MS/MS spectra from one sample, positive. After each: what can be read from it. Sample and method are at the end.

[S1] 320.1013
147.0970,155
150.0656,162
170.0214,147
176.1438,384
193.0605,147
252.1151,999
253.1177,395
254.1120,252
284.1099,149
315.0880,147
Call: Unknown. Observed at 6.0 min.

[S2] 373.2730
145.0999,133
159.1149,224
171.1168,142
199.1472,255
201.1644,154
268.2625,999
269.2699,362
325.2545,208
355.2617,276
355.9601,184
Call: The ion is C24H37O3+. Much of the strong signal is not assigned to this ion. Observed at 6.0 min.

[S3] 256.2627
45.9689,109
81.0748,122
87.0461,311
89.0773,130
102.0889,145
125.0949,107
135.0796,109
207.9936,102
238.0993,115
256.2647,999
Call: Best ion formula, uncertain: C16H34NO+. A better scan would help confirm this. Observed at 8.1 min.

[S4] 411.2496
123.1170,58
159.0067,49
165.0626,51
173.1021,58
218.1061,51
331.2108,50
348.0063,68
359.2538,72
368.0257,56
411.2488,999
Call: The ion is C24H36NaO4+. Another ion of the same compound would help confirm this. Observed at 6.0 min.

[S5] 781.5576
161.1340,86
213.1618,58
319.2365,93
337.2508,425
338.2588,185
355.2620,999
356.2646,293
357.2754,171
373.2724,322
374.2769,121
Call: The ion is C48H77O8+. A better scan would help confirm this. Observed at 5.8 min.
Annotated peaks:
  373.2724: C24H37O3+
  357.2754: C24H37O2+
  355.2620: C24H35O2+
  337.2508: C24H33O+
  213.1618: C16H21+

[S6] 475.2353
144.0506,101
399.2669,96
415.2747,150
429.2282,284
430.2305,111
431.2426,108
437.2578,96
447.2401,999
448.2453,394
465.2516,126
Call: Mass differences fit CO to 447.2401, CO2 to 431.2426, CH2O2 to 429.2282. Observed at 5.8 min.

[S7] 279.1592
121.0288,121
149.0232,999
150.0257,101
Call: Likely formula C16H22O4 ([M+H]+, ion C16H23O4+). A better scan would help confirm this. Observed at 7.2 min.
Chance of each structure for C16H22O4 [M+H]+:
  0.09 Octyl hydrogen phthalate, CCCCCCCCOC(=O)c1ccccc1C(=O)O
  0.05 Diisobutyl phthalate, CC(C)COC(=O)c1ccccc1C(=O)OCC(C)C
  0.04 Dibutyl phthalate, CCCCOC(=O)c1ccccc1C(=O)OCCCC
  0.03 Butyl isobutyl phthalate, CCCCOC(=O)c1ccccc1C(=O)OCC(C)C
  0.79 none of these
Annotated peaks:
  149.0232: C8H5O3+
  121.0288: C7H5O2+

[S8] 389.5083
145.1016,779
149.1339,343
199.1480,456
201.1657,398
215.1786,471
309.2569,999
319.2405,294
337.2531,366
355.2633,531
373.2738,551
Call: Low-mass fragments fit 145.1016 C11H13+. Observed at 5.9 min.

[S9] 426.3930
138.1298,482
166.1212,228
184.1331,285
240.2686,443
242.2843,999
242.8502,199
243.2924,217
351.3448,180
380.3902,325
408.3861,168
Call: Best ion formula, uncertain: C26H52NO3+. Observed at 9.0 min.

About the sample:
Listed for the study as a whole: Homo sapiens, Rattus norvegicus
Mass spectrometer: maXis
Preparation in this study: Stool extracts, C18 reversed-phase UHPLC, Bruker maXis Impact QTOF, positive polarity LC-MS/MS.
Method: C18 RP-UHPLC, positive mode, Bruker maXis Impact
Material: stool
Dataset: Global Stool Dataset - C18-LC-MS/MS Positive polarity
